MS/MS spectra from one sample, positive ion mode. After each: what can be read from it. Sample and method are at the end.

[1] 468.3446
strong (>30%): 62.061 [C2H8NO+] 425.303 [C21H46O6P+ (loss of C2H5N)] 450.335 [C23H49NO5P+ (loss of H2O)] 468.345 [C23H51NO6P+ (precursor)]
medium (5-30%): 57.034 [C3H5O+] 57.070 [C4H9+] 71.086 [C5H11+] 75.044 [C3H7O2+] 85.101 [C6H13+] 98.984 [H4O4P+]
weak (<5%): 97.101 124.016 142.027 [C2H9NO4P+] 155.010 [C3H8O5P+] 173.021 327.289
Call: Tentatively the lipid LPE O-18:0 (C23H50NO6P, [M+H]+). Confidence 0.67. Retention 18.1 min.

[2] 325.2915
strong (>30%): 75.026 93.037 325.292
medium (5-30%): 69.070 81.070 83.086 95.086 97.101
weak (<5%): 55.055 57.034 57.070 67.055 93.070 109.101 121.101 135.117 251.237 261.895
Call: Fragments with one fitting formula: 97.101 C7H13+, 95.086 C7H11+, 83.086 C6H11+, 81.070 C6H9+, 69.070 C5H9+. Retention 18.2 min.

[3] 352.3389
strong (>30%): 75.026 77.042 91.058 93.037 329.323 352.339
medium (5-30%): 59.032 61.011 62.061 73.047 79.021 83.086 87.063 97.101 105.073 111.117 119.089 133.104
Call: Fragments with one fitting formula: 111.117 C8H15+, 97.101 C7H13+, 83.086 C6H11+, 62.061 C2H8NO+. Retention 18.2 min.

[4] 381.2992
strong (>30%): 95.086 [C7H11+] 289.252 [C20H33O+ (loss of C3H8O3)] 381.300 [C23H41O4+ (precursor)]
medium (5-30%): 67.055 [C5H7+] 81.070 [C6H9+] 93.070 [C7H9+] 107.086 [C8H11+] 109.101 [C8H13+] 121.101 [C9H13+] 131.086 [C10H11+] 135.117 [C10H15+] 145.101 [C11H13+] 163.148 [C12H19+] 173.132 [C13H17+] 177.164 [C13H21+] 187.148 [C14H19+] 191.180 [C14H23+] 271.242 [C20H31+]
Call: Likely formula C23H40O4 ([M+H]+, ion C23H41O4+). Likely class: Glycerolipids. Confidence 0.97. Retention 18.2 min.

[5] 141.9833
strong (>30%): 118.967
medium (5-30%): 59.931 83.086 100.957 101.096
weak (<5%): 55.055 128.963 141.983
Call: Reads as inorganic or metal-containing ion. Confidence 0.80. Retention 18.3 min.

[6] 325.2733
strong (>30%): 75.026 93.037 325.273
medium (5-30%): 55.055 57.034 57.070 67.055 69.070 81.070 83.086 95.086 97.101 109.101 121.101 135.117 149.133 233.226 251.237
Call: Tentative composition C20H37O3+. Retention 18.3 min.

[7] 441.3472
strong (>30%): 160.076 [C10H10NO+] 441.348 [C28H45N2O2+ (precursor)]
medium (5-30%): 177.103 [C10H13N2O+]
weak (<5%): 81.070 184.073 191.082 291.363 424.322
Call: Likely the lipid FA 18:1 amide of serotonin (C28H44N2O2, [M+H]+). Confidence 0.74. Retention 18.3 min.

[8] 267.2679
strong (>30%): 57.071 [C4H9+] 71.086 [C5H11+] 81.070 [C6H9+] 83.086 [C6H11+] 95.086 [C7H11+] 97.101 [C7H13+] 109.101 [C8H13+] 267.268 [C18H35O+ (precursor)]
medium (5-30%): 55.055 [C4H7+] 67.055 [C5H7+] 69.070 [C5H9+] 71.050 [C4H7O+] 85.102 [C6H13+] 111.117 [C8H15+] 123.117 [C9H15+] 137.133 [C10H17+] 197.190 [C13H25O+ (loss of C5H10)] 249.258 [C18H33+ (loss of H2O)]
Call: Ion formula C18H35O+; adduct and structure open. Likely class: Fatty Acyls. Confidence 1.00. Retention 18.4 min.

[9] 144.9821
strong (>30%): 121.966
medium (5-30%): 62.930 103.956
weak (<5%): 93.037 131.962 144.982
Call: Reads as inorganic or metal-containing ion. Confidence 0.80. Retention 18.4 min.

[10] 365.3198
strong (>30%): 365.320 [C27H41+ (precursor)]
medium (5-30%): 95.086 [C7H11+] 157.101 [C12H13+] 159.117 [C12H15+]
weak (<5%): 57.070 [C4H9+] 69.070 [C5H9+] 81.070 [C6H9+] 83.086 [C6H11+] 97.101 [C7H13+] 109.101 [C8H13+] 111.117 [C8H15+] 123.117 [C9H15+] 137.133 [C10H17+] 171.117 [C13H15+] 185.132 [C14H17+] 197.133 [C15H17+] 199.148 [C15H19+] 211.148 [C16H19+]
Call: Tentative composition C27H41+. Confidence 0.78. Retention 18.5 min.

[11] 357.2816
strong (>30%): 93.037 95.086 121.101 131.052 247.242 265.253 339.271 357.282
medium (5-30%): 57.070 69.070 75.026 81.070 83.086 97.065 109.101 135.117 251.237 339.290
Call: Candidate ion formulas, none certain: C21H41O2S+ (score 0.73, explains 96%). Top candidate: [M+H]+ of C21H40O2S. If C21H41O2S+: fragments: 339.271 C21H39OS+, 265.253 C18H33O+, 251.237 C17H31O+, 247.242 C18H31+, 135.117 C10H15+, 131.052 C6H11OS+, 121.101 C9H13+, 109.101 C8H13+, 97.065 C6H9O+, 95.086 C7H11+, 93.037 C3H9OS+, 83.086 C6H11+, 81.070 C6H9+, 75.026 C3H7S+, 69.070 C5H9+, 57.070 C4H9+. Losses from the precursor: H2O to 339.271. Retention 18.6 min.

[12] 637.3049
strong (>30%): 337.024 [C11H15O8P2+] 393.086 [C15H23O8P2+] 525.181 [C25H35O8P2+] 581.243 [C29H43O8P2+ (loss of C4H8)] 637.306 [C33H51O8P2+ (precursor)]
medium (5-30%): 57.070 [C4H9+] 83.049 [C5H7O+] 147.117 [C11H15+] 239.047 [C11H12O4P+] 469.118 [C21H27O8P2+]
weak (<5%): 91.054 133.101 161.132 184.073 189.164 227.047 295.109 [C15H20O4P+] 413.056
Call: Tentatively CC(C)(C)c1ccc(OP2(=O)OCC3(CO2)COP(=O)(Oc2ccc(C(C)(C)C)cc2C(C)(C)C)OC3)c(C(C)(C)C)c1 (C33H50O8P2, [M+H]+). Confidence 0.65. Retention 18.6 min.
Structure candidates for C33H50O8P2 [M+H]+, most likely first: CC(C)(C)c1ccc(OP2(=O)OCC3(CO2)COP(=O)(Oc2ccc(C(C)(C)C)cc2C(C)(C)C)OC3)c(C(C)(C)C)c1 (0.65); something else (0.35)

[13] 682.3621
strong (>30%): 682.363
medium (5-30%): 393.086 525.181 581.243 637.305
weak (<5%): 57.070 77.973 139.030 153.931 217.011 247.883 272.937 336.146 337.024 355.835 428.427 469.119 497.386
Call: Losses from the precursor: C2H7N to 637.305. Fragments with one fitting formula: 57.070 C4H9+. Retention 18.6 min.

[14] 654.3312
strong (>30%): 525.180 [C25H35O8P2+] 581.243 [C29H43O8P2+ (loss of C4H11N)] 637.305 [C33H51O8P2+ (loss of NH3)]
medium (5-30%): 57.070 [C4H9+] 337.024 [C11H15O8P2+] 393.086 [C15H23O8P2+] 469.117 [C21H27O8P2+]
weak (<5%): 83.049 92.033 147.117 239.047 469.149 581.199 654.328 [C33H54NO8P2+ (precursor)]
Call: Tentatively CC(C)(C)c1ccc(OP2(=O)OCC3(CO2)COP(=O)(Oc2ccc(C(C)(C)C)cc2C(C)(C)C)OC3)c(C(C)(C)C)c1 (C33H50O8P2, [M+NH4]+). Confidence 0.65. Retention 18.6 min.
Structure candidates for C33H50O8P2 [M+NH4]+, most likely first: CC(C)(C)c1ccc(OP2(=O)OCC3(CO2)COP(=O)(Oc2ccc(C(C)(C)C)cc2C(C)(C)C)OC3)c(C(C)(C)C)c1 (0.65); something else (0.35)

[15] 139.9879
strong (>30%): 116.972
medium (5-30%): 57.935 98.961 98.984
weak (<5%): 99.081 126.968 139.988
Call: Reads as inorganic or metal-containing ion. Confidence 0.80. Retention 18.7 min.

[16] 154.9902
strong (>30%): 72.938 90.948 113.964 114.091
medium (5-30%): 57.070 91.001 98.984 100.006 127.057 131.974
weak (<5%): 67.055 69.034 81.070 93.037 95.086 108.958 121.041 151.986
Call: Reads as iron adduct ion (FeC4H7N2O+). Confidence 0.96. Retention 18.7 min.

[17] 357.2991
strong (>30%): 75.026 93.037 95.086 [C7H11+] 121.101 [C9H13+] 131.052 135.117 [C10H15+] 247.242 [C18H31+] 265.252 [C18H33O+ (loss of C3H8O3)] 339.271
medium (5-30%): 57.070 [C4H9+] 69.070 [C5H9+] 81.070 [C6H9+] 83.086 [C6H11+] 97.101 [C7H13+] 109.101 [C8H13+] 251.237 [C17H31O+] 339.290 [C21H39O3+ (loss of H2O)] 357.301 [C21H41O4+ (precursor)]
Call: Ion formula C21H41O4+; adduct and structure open. Confidence 0.99. Retention 18.8 min.

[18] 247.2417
strong (>30%): 121.101 [C9H13+] 124.087 135.117 [C10H15+] 247.242 [C18H31+ (precursor)]
medium (5-30%): 67.055 [C5H7+] 69.070 [C5H9+] 79.055 [C6H7+] 81.070 [C6H9+] 93.070 [C7H9+] 95.086 [C7H11+] 107.086 [C8H11+] 109.101 [C8H13+] 149.133 [C11H17+ (loss of C7H14)] 163.148 [C12H19+ (loss of C6H12)]
weak (<5%): 83.086 [C6H11+] 123.117 [C9H15+] 165.164 [C12H21+ (loss of C6H10)] 191.179 [C14H23+ (loss of C4H8)]
Call: Ion formula C18H31+; adduct and structure open. Possibly formed in the source. Confidence 1.00. Retention 18.8 min.

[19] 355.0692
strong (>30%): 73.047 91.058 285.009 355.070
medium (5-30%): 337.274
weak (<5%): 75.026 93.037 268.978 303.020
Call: Reads as siloxane background ion. Confidence 0.95. Retention 18.9 min.

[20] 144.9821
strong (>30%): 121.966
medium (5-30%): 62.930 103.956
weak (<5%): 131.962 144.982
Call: Reads as inorganic or metal-containing ion. Confidence 0.80. Retention 19.0 min.

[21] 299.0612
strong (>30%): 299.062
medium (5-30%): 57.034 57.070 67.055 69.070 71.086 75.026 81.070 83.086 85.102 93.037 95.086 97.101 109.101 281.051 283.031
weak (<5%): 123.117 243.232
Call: Losses from the precursor: H2O to 281.051. Fragments with one fitting formula: 97.101 C7H13+, 95.086 C7H11+, 85.102 C6H13+, 83.086 C6H11+, 81.070 C6H9+, 71.086 C5H11+, 69.070 C5H9+, 67.055 C5H7+, 57.070 C4H9+, 57.034 C3H5O+. Retention 19.1 min.

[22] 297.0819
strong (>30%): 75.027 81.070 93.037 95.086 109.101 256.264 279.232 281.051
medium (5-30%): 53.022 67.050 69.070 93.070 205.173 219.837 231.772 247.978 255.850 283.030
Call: Fragments with one fitting formula: 95.086 C7H11+, 93.070 C7H9+, 81.070 C6H9+, 69.070 C5H9+. Retention 19.1 min.

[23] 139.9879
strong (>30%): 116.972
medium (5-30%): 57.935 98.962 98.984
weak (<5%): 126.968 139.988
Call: Reads as inorganic or metal-containing ion. Confidence 0.80. Retention 19.1 min.

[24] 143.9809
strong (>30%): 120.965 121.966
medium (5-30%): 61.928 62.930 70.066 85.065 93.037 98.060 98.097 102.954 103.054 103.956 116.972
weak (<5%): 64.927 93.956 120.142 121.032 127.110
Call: Reads as inorganic or metal-containing ion. Confidence 0.80. Retention 19.2 min.

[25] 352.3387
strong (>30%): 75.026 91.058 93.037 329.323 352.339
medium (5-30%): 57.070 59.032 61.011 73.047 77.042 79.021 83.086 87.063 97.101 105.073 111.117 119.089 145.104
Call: Fragments with one fitting formula: 111.117 C8H15+, 97.101 C7H13+, 83.086 C6H11+, 57.070 C4H9+. Retention 19.2 min.

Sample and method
Organism: Caenorhabditis elegans
Instrument: Q Exactive HF
Preparation in this study: Lyophilized worm pellets or media extracted with methanol, dried, resuspended in methanol. Hypersil GOLD C18 UHPLC, water-acetonitrile with formic acid, Q Exactive HF, ESI positive, MS2 top10.
Strain: N2 (wild type)
Genotype: wild type
Method: positive mode, MS2 top10
Material: worm body (endo-metabolome)
Project: Serotonin biosynthesis and metabolism in C. elegans
